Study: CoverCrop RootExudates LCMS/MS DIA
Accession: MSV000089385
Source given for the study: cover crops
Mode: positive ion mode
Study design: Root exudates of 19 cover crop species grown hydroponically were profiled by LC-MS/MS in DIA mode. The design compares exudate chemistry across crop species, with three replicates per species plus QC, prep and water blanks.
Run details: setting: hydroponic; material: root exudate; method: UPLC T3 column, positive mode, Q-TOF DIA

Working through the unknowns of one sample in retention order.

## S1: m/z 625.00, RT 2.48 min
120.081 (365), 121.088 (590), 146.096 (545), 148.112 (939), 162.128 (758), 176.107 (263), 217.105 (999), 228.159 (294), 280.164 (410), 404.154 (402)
Likely inorganic or metal-containing ion. This scan alone may not settle the call.

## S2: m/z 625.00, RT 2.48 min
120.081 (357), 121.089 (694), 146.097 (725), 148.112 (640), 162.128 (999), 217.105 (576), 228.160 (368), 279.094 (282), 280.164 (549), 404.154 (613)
Likely inorganic or metal-containing ion. This scan alone may not settle the call.

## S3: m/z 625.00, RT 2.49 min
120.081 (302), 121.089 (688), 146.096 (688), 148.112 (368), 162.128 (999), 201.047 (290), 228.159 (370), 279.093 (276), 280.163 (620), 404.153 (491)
Likely inorganic or metal-containing ion. This scan alone may not settle the call.
